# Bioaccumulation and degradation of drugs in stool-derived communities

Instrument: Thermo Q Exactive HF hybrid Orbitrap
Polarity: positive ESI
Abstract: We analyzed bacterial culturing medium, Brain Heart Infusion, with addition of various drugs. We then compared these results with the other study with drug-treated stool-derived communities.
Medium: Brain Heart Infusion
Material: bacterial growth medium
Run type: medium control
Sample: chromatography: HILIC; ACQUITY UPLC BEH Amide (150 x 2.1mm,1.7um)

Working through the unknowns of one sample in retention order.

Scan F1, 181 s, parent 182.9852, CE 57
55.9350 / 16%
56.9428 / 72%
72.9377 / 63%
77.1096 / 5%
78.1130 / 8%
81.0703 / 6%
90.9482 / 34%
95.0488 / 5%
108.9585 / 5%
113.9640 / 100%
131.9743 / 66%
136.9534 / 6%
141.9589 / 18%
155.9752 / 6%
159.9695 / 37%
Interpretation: Likely inorganic or metal-containing ion. Confidence 0.80.

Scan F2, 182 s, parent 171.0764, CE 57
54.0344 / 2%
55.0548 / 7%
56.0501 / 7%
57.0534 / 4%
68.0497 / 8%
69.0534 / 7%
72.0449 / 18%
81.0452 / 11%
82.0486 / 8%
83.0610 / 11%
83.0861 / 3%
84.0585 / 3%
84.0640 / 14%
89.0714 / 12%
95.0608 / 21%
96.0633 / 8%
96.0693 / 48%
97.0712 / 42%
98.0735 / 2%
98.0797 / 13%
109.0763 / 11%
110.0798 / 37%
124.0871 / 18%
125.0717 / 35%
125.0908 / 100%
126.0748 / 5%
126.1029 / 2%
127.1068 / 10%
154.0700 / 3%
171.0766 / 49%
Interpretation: C7H11N2O3+; most likely C7H10N2O3 as [M+H]+. No structure assigned. The spectrum may be mixed.

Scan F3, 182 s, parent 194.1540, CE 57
55.0551 / 2% = C4H7+
67.0546 / 4% = C5H7+
70.0655 / 4% = C4H8N+
79.0546 / 4% = C6H7+
81.0702 / 4% = C6H9+
87.8958 / 1%
91.0548 / 2% = C7H7+
95.0491 / 2% = C6H7O+
95.0860 / 2% = C7H11+
98.0603 / 3% = C5H8NO+
107.0494 / 3% = C7H7O+
135.0441 / 2%
138.0910 / 2% = C8H12NO+
170.9131 / 4%
188.9249 / 18%
194.1541 / 100% = precursor
Interpretation: Composition C12H20NO+; not identified further. Confidence 0.99.

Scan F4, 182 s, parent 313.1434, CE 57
65.0391 / 13% = C5H5+
91.0546 / 100% = C7H7+
149.0234 / 27% = C8H5O3+
Interpretation: [M+H]+ of C19H20O4; probably Benzyl butyl phthalate, CCCCOC(=O)c1ccccc1C(=O)OCc1ccccc1 or a near isomer. Class: Benzene and substituted derivatives. Confidence 0.85.
Candidates for C19H20O4 [M+H]+, with the chance of each: Benzyl butyl phthalate, CCCCOC(=O)c1ccccc1C(=O)OCc1ccccc1 (0.85); something else (0.15)

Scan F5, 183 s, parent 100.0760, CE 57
53.0392 / 2% = C4H5+
55.0548 / 14% = C4H7+
56.0501 / 4% = C3H6N+
58.0293 / 9% = C2H4NO+
63.0747 / 1%
69.0340 / 4% = C4H5O+
82.0655 / 2% = C5H8N+
83.0860 / 18%
100.0760 / 100% = precursor
Interpretation: Tentative composition C5H10NO+. Confidence 0.85.

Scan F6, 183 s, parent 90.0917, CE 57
55.0547 / 4% = C4H7+
57.0574 / 3%
70.0657 / 10%
72.0813 / 100% = C4H10N+
74.0402 / 3%
90.0917 / 51% = precursor
Interpretation: Tentatively Dimethylethanolamine, CN(C)CCO or a related isomer (C4H11NO, [M+H]+). Class: Organonitrogen compounds. Confidence 0.52.
Candidates for C4H11NO [M+H]+, with the chance of each: Dimethylethanolamine, CN(C)CCO (0.45); something else (0.55)

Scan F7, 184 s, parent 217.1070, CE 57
54.0427 / 11%
55.0549 / 42% = C4H7+
83.0495 / 44% = C5H7O+
89.0601 / 11% = C4H9O2+
89.0884 / 8%
95.0497 / 18% = C6H7O+
96.0529 / 18%
101.0602 / 19% = C5H9O2+
105.0457 / 7%
111.0444 / 48% = C6H7O2+
126.1610 / 7%
129.0552 / 30% = C6H9O3+
129.0652 / 7%
142.9967 / 11%
144.0000 / 14%
155.0703 / 78% = C8H11O3+
161.0262 / 10%
173.0811 / 80% = C8H13O4+
199.0961 / 7% = C10H15O4+
217.1069 / 100% = precursor
Interpretation: C10H17O5+; most likely C10H16O5 as [M+H]+. No structure assigned. Confidence 0.77.
Candidates, with the chance of each: Lactone G (AA-DEG), O=C1CCCCC(=O)OCCOCCO1 as [M+H]+ (0.30); bis(2-hydroxyethyl) hexanedioate, O=C(CCCCC(=O)OCCO)OCCO as [M+H-H2O]+ (0.17); something else (0.53)

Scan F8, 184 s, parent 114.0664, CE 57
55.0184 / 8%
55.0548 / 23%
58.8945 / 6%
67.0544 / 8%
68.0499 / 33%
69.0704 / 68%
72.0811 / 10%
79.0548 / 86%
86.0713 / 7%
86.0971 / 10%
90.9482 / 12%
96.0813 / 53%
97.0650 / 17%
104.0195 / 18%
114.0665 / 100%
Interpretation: Composition C4H8N3O+; not identified further. The spectrum may be mixed.

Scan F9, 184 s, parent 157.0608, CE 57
56.0500 / 2%
81.0452 / 5% = C4H5N2+ (*Cc1c[nH]cn1)
82.0530 / 33%
83.0608 / 23% = C4H7N2+ (*Cc1c[nH]cn1)
111.0555 / 100% = C5H7N2O+
157.0609 / 34% = precursor
Interpretation: [M+H]+ of C6H8N2O3, probably O=C(O)C(O)Cc1c[nH]cn1. Class: Azoles. Confidence 0.81.
Candidates for C6H8N2O3 [M+H]+, with the chance of each: O=C(O)C(O)Cc1c[nH]cn1 (0.81); something else (0.19)

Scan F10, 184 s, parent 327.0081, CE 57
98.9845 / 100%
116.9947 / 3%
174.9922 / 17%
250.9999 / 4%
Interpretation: Tentative composition C9H19Cl3O4P+. Confidence 0.80.
Candidates for C9H18Cl3O4P [M+H]+, with the chance of each: Tris(2-chloropropyl) phosphate, CC(Cl)COP(=O)(OCC(C)Cl)OCC(C)Cl (0.39); Tris(1-chloro-2-propyl)phosphate, CC(CCl)OP(=O)(OC(C)CCl)OC(C)CCl (0.17); bis(1-chloropropan-2-yl) 2-chloropropyl phosphate, CC(Cl)COP(=O)(OC(C)CCl)OC(C)CCl (0.06); 1-chloropropan-2-yl bis(2-chloropropyl) phosphate, CC(Cl)COP(=O)(OCC(C)Cl)OC(C)CCl (0.04); Tris(3-chloropropyl) phosphate, O=P(OCCCCl)(OCCCCl)OCCCCl (0.04); something else (0.30)

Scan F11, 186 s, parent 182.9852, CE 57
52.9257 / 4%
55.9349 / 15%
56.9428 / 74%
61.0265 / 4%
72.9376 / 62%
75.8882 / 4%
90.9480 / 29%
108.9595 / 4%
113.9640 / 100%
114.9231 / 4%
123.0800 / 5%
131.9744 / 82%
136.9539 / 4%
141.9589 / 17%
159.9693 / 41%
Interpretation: Likely inorganic or metal-containing ion. Confidence 0.80.

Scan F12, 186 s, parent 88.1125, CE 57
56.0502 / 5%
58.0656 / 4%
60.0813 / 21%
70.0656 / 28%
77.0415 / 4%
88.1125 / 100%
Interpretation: C5H14N+; most likely C5H13N as [M+H]+. No structure assigned.

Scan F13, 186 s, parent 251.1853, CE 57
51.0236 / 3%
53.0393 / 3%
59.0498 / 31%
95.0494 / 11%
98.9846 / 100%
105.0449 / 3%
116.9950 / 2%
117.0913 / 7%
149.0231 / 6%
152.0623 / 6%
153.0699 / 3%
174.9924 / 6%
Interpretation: C12H27O5+; most likely C12H26O5 as [M+H]+. No structure assigned. Some main peaks are unassigned, so the spectrum may be mixed.

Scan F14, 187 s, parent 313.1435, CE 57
65.0391 / 13% = C5H5+
91.0546 / 100% = C7H7+
149.0234 / 28% = C8H5O3+
Interpretation: [M+H]+ of C19H20O4; probably Benzyl butyl phthalate, CCCCOC(=O)c1ccccc1C(=O)OCc1ccccc1 or a near isomer. Class: Benzene and substituted derivatives. Confidence 0.85.
Candidates for C19H20O4 [M+H]+, with the chance of each: Benzyl butyl phthalate, CCCCOC(=O)c1ccccc1C(=O)OCc1ccccc1 (0.85); something else (0.15)

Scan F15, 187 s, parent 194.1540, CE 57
56.0499 / 1% = C3H6N+
67.0548 / 2% = C5H7+
69.0705 / 1% = C5H9+
70.0657 / 4% = C4H8N+
72.9376 / 2%
79.0547 / 3% = C6H7+
81.0705 / 2% = C6H9+
84.0449 / 2% = C4H6NO+
84.0814 / 2% = C5H10N+
91.0541 / 2% = C7H7+
93.0705 / 2% = C7H9+
98.0603 / 3% = C5H8NO+
107.0489 / 2% = C7H7O+
113.9637 / 2%
131.9745 / 2%
135.0440 / 3%
158.0793 / 1%
188.9250 / 7%
194.1541 / 100% = precursor
Interpretation: C12H20NO+; most likely C12H19NO as [M+H]+. No structure assigned. Confidence 0.71.
Candidates for C12H19NO [M+H]+, with the chance of each: 1-azatricyclo[7.3.1.05,13]tridecan-2-one, O=C1CCC2CCCC3CCCN1C32 (0.16); something else (0.84)

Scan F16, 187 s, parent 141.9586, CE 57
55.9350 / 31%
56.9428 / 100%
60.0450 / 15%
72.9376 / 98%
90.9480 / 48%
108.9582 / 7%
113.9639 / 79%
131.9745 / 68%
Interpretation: Likely inorganic or metal-containing ion. Confidence 0.80.
